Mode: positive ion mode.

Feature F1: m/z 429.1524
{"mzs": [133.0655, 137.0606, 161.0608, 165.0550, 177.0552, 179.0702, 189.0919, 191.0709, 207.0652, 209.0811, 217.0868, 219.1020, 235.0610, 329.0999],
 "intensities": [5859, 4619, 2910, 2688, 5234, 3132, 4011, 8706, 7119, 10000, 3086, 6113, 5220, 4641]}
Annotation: [M+Na]+ of C21H26O8; a weak lead is CC=C(C)C(=O)OC(c1cc(OC)c2c(c1)OCO2)C(C)OC(=O)C1(C)OC1C or something close to it. Likely class: Benzodioxoles. Elutes at 413 s.
Annotated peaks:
133.0655 C9H9O+
137.0606 C8H9O2+
161.0608 C10H9O2+
165.0550 C9H9O3+
177.0552 C10H9O3+
189.0919 C12H13O2+
191.0709 C11H11O3+
217.0868 C13H13O3+
329.0999 C16H18NaO6+
Possible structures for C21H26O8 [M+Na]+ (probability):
CC=C(C)C(=O)OC(c1cc(OC)c2c(c1)OCO2)C(C)OC(=O)C1(C)OC1C: 0.19
COc1cc(C(OC(=O)C=C(C)C)C(C)OC(=O)C2(C)OC2C)cc2c1OCO2: 0.14
something else: 0.67

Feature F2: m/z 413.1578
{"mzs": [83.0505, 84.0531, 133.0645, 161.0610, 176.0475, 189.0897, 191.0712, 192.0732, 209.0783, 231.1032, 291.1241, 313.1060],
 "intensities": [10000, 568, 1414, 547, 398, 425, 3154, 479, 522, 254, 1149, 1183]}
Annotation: [M+Na]+ of C21H26O7; best candidate, uncertain: CC=C(C)C(=O)OC(C)C(OC(=O)C(C)=CC)c1cc(OC)c2c(c1)OCO2. Likely class: Benzodioxoles. Elutes at 450 s.
Annotated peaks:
83.0505 C5H7O+
133.0645 C9H9O+
161.0610 C10H9O2+
189.0897 C10H14NaO2+
191.0712 C11H11O3+
209.0783 C9H14NaO4+
313.1060 C16H18NaO5+
Possible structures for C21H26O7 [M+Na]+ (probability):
CC=C(C)C(=O)OC(C)C(OC(=O)C(C)=CC)c1cc(OC)c2c(c1)OCO2: 0.52
something else: 0.48

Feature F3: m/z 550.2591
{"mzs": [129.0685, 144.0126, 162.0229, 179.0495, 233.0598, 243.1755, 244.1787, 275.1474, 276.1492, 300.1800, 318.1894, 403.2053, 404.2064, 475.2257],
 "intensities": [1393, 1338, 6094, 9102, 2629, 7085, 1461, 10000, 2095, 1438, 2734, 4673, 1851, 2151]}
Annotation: Likely formula C27H39N3O7S ([M+H]+, ion C27H40N3O7S+). Likely class: Carboxylic acids and derivatives. Elutes at 379 s.
Annotated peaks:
144.0126 C5H6NO2S+
162.0229 C5H8NO3S+
243.1755 C17H23O+
275.1474 C17H23OS+
475.2257 C25H35N2O5S+

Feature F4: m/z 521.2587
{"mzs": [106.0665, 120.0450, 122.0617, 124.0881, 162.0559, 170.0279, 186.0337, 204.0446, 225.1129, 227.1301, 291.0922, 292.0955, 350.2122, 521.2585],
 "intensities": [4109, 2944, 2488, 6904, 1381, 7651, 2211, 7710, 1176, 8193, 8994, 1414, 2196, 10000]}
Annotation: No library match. No formula scored well. Small ions: 122.0617 C7H8NO+, 106.0665 C7H8N+. Elutes at 495 s.

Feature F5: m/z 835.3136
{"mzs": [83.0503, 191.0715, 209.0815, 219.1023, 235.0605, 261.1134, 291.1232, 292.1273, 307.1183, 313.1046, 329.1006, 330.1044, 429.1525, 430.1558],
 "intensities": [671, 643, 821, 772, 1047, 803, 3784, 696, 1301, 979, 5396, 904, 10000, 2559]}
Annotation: Ion formula probably C42H52NaO16+. Elutes at 413 s.
Annotated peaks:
83.0503 C5H7O+
191.0715 C11H11O3+
209.0815 C11H13O4+

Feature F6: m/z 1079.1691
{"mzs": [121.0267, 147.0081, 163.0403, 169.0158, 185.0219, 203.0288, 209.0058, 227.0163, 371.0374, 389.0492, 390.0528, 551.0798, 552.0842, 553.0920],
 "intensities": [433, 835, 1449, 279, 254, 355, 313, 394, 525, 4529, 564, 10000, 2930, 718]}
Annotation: The ion is C50H40NaO26+. Another ion of the same compound would help confirm this. Some main peaks are unassigned, so the spectrum may be mixed. Elutes at 244 s.

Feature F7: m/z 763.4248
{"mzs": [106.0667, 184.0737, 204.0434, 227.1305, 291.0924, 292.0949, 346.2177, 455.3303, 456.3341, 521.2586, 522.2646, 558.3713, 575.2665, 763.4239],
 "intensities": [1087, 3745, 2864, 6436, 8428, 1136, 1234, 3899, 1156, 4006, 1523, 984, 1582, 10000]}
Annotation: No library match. No formula scored well. Small ions: 106.0667 C7H8N+. Elutes at 600 s.

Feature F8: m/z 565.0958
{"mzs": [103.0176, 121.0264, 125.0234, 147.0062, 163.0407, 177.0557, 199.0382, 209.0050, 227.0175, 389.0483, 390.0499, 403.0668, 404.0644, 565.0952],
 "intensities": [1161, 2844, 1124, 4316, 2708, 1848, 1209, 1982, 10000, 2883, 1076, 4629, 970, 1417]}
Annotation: Likely formula C26H22O13 ([M+Na]+, ion C26H22NaO13+). Another ion of the same compound would help confirm this. Elutes at 265 s.
Annotated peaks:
121.0264 C5H6NaO2+
125.0234 C6H5O3+
147.0062 C6H4NaO3+
163.0407 C9H7O3+
177.0557 C10H9O3+
199.0382 C10H8NaO3+
227.0175 C7H8NaO7+
565.0952 precursor

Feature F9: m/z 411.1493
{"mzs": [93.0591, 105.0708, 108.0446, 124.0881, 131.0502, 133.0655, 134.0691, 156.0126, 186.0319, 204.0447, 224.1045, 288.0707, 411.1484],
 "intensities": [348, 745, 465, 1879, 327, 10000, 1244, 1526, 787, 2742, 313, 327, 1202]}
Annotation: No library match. Candidate ion formulas, none certain: C21H23N4O3S+ (100% of fragment height). Small ions: 105.0708 C8H9+. Elutes at 314 s.

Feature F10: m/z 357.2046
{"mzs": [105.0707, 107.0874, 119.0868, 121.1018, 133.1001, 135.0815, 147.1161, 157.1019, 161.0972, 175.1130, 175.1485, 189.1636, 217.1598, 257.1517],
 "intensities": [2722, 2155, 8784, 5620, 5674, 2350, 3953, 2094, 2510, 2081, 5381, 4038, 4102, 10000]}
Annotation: Likely formula C20H30O4 ([M+Na]+, ion C20H30NaO4+). Elutes at 421 s.
Annotated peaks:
105.0707 C8H9+
107.0874 C8H11+
119.0868 C9H11+
121.1018 C9H13+
135.0815 C9H11O+
157.1019 C12H13+
161.0972 C11H13O+
175.1130 C12H15O+
175.1485 C13H19+
217.1598 C15H21O+
257.1517 C15H22NaO2+
Possible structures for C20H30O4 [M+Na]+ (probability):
Crispanone, CC=C(C)C(=O)OC1C=C(C)CCC2(O)C(C(C)C)CC(=O)C12C: 0.18
Lapidine, CC=C(C)C(=O)OC1CC(C)=CC(=O)C2(C)CCC(O)(C(C)C)C12: 0.09
something else: 0.73

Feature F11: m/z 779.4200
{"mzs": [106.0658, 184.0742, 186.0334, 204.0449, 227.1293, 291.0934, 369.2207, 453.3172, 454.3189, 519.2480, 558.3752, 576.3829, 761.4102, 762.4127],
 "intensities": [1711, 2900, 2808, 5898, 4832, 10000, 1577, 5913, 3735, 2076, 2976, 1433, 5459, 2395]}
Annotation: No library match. No formula scored well. Losses from the precursor: H2O to 761.4102. Small ions: 106.0658 C7H8N+. Elutes at 559 s.

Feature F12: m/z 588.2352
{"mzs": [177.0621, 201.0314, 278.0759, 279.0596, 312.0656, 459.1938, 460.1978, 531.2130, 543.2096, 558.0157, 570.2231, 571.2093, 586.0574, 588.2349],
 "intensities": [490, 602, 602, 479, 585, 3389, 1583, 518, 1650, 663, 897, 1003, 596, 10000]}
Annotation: Ion formula probably C32H34N3O8+. Another ion of the same compound would help confirm this. Elutes at 340 s.
Annotated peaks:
459.1938 C27H27N2O5+
531.2130 C30H31N2O7+
570.2231 C32H32N3O7+
571.2093 C32H31N2O8+
588.2349 precursor

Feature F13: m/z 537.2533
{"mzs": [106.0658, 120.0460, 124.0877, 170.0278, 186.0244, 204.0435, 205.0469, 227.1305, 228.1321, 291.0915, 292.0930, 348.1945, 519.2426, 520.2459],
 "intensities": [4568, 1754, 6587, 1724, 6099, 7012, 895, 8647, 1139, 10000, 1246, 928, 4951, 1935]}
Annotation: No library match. No formula scored well. Losses from the precursor: H2O to 519.2426. Small ions: 106.0658 C7H8N+. Elutes at 441 s.

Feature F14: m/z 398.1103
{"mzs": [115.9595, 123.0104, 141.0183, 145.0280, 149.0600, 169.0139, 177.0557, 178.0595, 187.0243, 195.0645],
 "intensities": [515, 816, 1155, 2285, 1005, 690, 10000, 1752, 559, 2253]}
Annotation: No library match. Candidate ion formulas, none certain: C14H22N3NaO7P+ (94% of fragment height). Elutes at 231 s.

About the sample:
Source given for the study: food metagenome
MS platform: maXis
Material: food and beverage
Method: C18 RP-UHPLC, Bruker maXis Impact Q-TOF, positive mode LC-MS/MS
Extract: ethanol
Dataset: Global Foodomics dataset 3500
